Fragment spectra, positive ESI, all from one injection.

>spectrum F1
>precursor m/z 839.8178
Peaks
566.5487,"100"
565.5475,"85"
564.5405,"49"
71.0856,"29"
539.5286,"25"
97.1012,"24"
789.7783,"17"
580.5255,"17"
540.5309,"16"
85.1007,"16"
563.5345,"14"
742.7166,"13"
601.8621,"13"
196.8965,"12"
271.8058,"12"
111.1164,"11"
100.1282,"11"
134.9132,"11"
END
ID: Formula: undetermined. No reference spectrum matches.

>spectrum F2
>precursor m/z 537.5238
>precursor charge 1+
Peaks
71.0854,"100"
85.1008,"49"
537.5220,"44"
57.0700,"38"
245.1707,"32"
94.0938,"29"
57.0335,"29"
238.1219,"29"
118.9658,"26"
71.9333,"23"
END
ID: Candidate ion formulas, none certain: C35H69O3+ (52% of fragment height). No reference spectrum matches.

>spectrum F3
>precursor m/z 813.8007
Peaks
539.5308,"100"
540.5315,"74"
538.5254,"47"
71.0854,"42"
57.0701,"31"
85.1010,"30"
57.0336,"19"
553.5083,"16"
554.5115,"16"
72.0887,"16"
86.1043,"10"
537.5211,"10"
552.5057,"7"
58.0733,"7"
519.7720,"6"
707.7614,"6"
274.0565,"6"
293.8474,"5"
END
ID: Formula: undetermined. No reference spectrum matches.

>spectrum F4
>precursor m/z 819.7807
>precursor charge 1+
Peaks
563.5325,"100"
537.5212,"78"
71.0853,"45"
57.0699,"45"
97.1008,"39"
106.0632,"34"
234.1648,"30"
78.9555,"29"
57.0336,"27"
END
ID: Composition C53H103O5+; not identified further.
Peaks: 57.0336 C3H5O+; 57.0699 C4H9+; 71.0853 C5H11+; 97.1008 C7H13+; 537.5212 C35H69O3+

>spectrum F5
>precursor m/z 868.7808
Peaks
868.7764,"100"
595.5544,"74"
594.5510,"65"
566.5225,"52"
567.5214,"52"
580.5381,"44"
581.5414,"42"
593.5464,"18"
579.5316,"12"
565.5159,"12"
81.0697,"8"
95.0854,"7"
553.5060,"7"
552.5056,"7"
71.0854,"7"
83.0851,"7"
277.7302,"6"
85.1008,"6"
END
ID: Formula: undetermined. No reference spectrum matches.

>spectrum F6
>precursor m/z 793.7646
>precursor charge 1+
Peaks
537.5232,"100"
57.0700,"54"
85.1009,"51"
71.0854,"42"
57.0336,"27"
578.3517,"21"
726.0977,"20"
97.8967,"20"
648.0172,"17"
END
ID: C51H101O5+; most likely C51H100O5 as [M+H]+. No structure assigned. Likely class: Glycerolipids.
Peaks: 57.0336 C3H5O+; 57.0700 C4H9+; 71.0854 C5H11+; 85.1009 C6H13+; 537.5232 C35H69O3+

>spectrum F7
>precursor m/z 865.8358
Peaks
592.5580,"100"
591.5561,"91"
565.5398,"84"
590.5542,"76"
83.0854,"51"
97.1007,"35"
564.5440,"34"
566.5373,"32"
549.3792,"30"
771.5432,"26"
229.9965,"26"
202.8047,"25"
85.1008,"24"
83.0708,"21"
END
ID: Formula: undetermined. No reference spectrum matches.

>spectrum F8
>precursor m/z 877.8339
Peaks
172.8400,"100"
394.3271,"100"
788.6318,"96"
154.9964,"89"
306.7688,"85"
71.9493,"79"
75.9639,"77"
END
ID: Tentative composition C55H109N2O5+. Another ion of the same compound would help confirm this. Some main peaks are unassigned, so the spectrum may be mixed.

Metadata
Organism: Homo sapiens
Mass spectrometer: Thermo Q Exactive Orbitrap
Study design: Lipidomics of CWR22res prostate cancer cells comparing empty-vector control with THEM6 overexpression. Part of a study of how THEM6 shapes lipid remodelling, especially ether lipids, in castration-resistant prostate cancer. Each line was run in three biological replicates with three injection sets.
Run details: material: prostate cancer cells; strain: CWR22res; genotype: THEM6 overexpression; extract: butanol-methanol 1:1; condition: CWR22res_T6_OE
Project: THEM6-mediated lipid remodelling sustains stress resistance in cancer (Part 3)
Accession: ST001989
